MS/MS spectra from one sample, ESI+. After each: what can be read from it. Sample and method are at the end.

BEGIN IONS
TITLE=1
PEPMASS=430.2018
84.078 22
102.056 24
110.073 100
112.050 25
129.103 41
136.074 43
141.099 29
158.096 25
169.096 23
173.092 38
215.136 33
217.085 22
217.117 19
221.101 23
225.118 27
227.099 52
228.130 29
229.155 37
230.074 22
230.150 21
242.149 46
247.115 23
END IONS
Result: Small ions: 158.096 C11H12N+, 112.050 C4H6N3O+. Retention 166 s.

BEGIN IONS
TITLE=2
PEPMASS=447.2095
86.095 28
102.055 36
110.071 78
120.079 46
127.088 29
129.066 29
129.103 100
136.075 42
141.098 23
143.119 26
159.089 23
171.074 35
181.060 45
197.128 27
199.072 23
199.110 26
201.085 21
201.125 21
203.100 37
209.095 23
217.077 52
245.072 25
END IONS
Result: Small ions: 136.075 C8H10NO+, 110.071 C5H8N3+, 102.055 C4H8NO2+. Commonly read as 136.075 (tyrosine immonium), 110.071 (histidine immonium), though other structures fit. Retention 173 s.

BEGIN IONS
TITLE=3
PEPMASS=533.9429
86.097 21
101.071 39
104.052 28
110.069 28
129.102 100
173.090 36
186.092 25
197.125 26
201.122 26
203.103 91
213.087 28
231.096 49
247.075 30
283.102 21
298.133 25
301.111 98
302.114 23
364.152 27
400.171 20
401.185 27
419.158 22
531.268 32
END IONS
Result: Small ions: 129.102 C6H13N2O+, 101.071 C4H9N2O+. Retention 184 s.

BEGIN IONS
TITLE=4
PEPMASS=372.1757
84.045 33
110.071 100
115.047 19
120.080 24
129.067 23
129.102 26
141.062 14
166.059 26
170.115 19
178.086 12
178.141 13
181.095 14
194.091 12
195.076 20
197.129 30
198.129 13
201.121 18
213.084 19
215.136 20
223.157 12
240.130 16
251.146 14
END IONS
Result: Small ions: 129.102 C6H13N2O+, 120.080 C8H10N+, 110.071 C5H8N3+, 84.045 C4H6NO+. Commonly read as 120.080 (phenylalanine immonium), 110.071 (histidine immonium), 84.045 (glutamate or glutamine fragment), though other structures fit. Retention 197 s.

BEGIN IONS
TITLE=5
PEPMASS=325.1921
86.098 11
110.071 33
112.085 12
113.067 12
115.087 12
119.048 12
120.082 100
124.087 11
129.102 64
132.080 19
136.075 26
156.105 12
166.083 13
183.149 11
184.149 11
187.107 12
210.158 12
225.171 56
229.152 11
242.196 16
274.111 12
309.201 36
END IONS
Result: Small ions: 136.075 C8H10NO+, 132.080 C9H10N+, 129.102 C6H13N2O+, 110.071 C5H8N3+. Commonly read as 136.075 (tyrosine immonium), 110.071 (histidine immonium), though other structures fit. Retention 197 s.

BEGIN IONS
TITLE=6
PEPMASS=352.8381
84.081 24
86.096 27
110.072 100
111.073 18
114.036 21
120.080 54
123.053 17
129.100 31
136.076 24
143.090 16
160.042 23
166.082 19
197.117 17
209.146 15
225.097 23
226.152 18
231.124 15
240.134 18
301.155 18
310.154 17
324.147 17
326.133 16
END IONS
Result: Small ions: 120.080 C8H10N+, 86.096 C5H12N+, 84.081 C5H10N+. Commonly read as 120.080 (phenylalanine immonium), 86.096 (leucine or isoleucine immonium), 84.081 (lysine or pipecolate immonium), though other structures fit. Retention 217 s.

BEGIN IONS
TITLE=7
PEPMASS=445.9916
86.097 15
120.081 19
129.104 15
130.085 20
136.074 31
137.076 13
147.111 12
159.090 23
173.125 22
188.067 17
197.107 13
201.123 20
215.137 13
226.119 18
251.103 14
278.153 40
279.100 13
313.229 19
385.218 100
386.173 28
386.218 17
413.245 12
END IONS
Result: Small ions: 120.081 C8H10N+. Commonly read as 120.081 (phenylalanine immonium), though other structures fit. Retention 243 s.

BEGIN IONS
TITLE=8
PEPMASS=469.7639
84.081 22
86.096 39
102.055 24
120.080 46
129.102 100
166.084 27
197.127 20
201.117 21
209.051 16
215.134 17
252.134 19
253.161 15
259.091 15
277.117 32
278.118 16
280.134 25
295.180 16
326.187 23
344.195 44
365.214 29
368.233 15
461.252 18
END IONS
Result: Small ions: 129.102 C6H13N2O+, 120.080 C8H10N+, 102.055 C4H8NO2+, 86.096 C5H12N+, 84.081 C5H10N+. Commonly read as 120.080 (phenylalanine immonium), 86.096 (leucine or isoleucine immonium), 84.081 (lysine or pipecolate immonium), though other structures fit. Retention 249 s.

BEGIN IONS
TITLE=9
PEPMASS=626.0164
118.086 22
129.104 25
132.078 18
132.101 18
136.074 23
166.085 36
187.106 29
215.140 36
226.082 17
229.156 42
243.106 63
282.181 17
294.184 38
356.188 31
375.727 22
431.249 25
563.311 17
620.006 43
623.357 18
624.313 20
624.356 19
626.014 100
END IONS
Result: Small ions: 118.086 C5H12NO2+. Retention 249 s.

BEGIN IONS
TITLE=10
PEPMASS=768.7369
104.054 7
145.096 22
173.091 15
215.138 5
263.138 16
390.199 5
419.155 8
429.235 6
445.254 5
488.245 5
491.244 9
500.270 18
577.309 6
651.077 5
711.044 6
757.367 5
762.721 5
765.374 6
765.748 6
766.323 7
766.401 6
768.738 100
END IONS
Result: Small ions: 173.091 C7H13N2O3+, 145.096 C6H13N2O2+. Retention 253 s.

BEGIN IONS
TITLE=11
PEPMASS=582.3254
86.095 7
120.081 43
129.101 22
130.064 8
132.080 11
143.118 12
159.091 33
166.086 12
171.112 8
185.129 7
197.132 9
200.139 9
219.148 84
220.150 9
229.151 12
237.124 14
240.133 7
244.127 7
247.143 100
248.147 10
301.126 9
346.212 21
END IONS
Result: Small ions: 159.091 C10H11N2+, 143.118 C7H15N2O+, 132.080 C9H10N+, 120.081 C8H10N+. Commonly read as 159.091 (tryptophan immonium), 120.081 (phenylalanine immonium), though other structures fit. Retention 254 s.

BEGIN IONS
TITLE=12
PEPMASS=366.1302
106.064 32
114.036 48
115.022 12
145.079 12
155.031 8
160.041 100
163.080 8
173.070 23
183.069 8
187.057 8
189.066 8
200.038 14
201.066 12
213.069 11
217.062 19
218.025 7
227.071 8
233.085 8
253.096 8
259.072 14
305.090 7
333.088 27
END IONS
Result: Small ions: 106.064 C7H8N+. Retention 271 s.

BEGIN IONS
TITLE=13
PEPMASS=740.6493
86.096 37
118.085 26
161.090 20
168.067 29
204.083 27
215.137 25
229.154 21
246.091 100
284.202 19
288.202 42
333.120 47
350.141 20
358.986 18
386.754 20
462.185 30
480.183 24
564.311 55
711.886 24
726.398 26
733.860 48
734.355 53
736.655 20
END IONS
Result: Small ions: 118.085 C5H12NO2+, 86.096 C5H12N+. Commonly read as 86.096 (leucine or isoleucine immonium), though other structures fit. Retention 283 s.

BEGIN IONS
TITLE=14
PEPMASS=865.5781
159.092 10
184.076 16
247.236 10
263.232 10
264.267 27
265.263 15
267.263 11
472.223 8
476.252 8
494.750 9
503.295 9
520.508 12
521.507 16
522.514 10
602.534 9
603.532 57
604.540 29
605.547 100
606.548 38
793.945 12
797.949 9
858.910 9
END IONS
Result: Likely formula C45H85O13P ([M+H]+, ion C45H86O13P+). Likely class: Glycerophospholipids. Retention 395 s.
Peak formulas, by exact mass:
  503.295 C22H48O10P+
  603.532 C39H71O4+
  604.540 C39H72O4+•
  605.547 C39H73O4+

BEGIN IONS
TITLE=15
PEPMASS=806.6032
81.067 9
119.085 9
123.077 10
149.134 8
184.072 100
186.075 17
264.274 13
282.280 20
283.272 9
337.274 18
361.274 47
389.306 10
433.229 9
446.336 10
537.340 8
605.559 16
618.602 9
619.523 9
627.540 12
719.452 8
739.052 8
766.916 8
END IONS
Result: Tentative composition C47H85NO7P+. Retention 405 s.
Peak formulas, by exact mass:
  119.085 C9H11+
  337.274 C21H37O3+
  361.274 C23H37O3+
  389.306 C28H39N+•
  605.559 C36H78O4P+

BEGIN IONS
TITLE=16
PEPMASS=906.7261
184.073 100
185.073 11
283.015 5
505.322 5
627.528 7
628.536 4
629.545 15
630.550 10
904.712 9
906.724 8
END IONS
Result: Probably PC O-46:5, C54H100NO7P, as [M+H]+. Retention 493 s.

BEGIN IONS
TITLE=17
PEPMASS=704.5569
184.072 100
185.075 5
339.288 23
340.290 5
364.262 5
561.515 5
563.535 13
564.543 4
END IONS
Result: Tentative composition C39H79NO7P+. Likely class: Glycerophospholipids. Retention 541 s.
Peak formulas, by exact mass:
  339.288 C21H39O3+
  364.262 C25H34NO+
  563.535 C37H71O3+

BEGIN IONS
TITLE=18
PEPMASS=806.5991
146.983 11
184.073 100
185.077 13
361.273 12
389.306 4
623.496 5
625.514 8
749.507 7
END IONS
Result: Tentative composition C47H85NO7P+. This scan alone may not settle the call. Retention 592 s.
Peak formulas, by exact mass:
  361.273 C23H37O3+
  623.496 C34H72O7P+

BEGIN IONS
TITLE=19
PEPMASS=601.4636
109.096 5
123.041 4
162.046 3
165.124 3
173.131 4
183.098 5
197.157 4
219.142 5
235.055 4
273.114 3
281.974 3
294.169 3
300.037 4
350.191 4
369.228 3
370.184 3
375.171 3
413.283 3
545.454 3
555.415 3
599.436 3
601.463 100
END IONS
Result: Tentative composition C32H66NaO8+. Another ion of the same compound would help confirm this. Retention 603 s.

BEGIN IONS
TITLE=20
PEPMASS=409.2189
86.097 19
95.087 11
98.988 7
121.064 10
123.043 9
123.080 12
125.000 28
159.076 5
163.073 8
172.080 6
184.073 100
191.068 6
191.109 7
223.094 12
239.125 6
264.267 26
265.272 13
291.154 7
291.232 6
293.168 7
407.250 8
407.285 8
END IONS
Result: Small ions: 159.076 C6H11N2O3+, 123.080 C8H11O+, 86.097 C5H12N+. Retention 627 s.

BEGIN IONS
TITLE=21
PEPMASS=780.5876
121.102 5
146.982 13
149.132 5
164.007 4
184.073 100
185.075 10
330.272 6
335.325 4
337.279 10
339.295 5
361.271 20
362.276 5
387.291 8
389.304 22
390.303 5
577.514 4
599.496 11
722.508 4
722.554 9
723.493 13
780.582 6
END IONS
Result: Likely formula C45H82NO7P ([M+H]+, ion C45H83NO7P+). Likely class: Glycerophospholipids. This scan alone may not settle the call. Retention 675 s.
Peak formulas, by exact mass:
  149.132 C11H17+
  361.271 C23H37O3+
  389.304 C25H41O3+
  722.508 C41H73NO7P+ (loss of C4H10)
  780.582 precursor

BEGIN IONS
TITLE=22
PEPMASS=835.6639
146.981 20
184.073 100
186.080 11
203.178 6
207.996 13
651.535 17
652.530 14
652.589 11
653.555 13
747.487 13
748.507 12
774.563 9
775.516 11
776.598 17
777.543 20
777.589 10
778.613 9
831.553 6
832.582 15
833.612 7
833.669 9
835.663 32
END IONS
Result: A weak lead: SM 44:5;O2, C49H91N2O6P, [M+H]+. Retention 732 s.
Peak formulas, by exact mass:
  203.178 C15H23+
  651.535 C39H74NO4P+•
  652.530 C38H73N2O4P+•
  653.555 C35H78N2O6P+
  777.589 C45H82N2O6P+ (loss of C4H10)
  835.663 precursor

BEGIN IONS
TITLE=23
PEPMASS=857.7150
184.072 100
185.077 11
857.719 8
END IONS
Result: A weak lead: PC O-42:2, C50H98NO7P, [M+H]+. What was isolated is the M+1 isotope of that ion. Retention 795 s.

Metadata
Organism: Homo sapiens
Instrument: maXis
Clinical group: cystic fibrosis
Extract: ethyl acetate and methanol
Material: sputum
Method: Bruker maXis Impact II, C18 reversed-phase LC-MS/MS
Title: Longitudinal CF Sputum Samples
Tags: Cystic Fibrosis
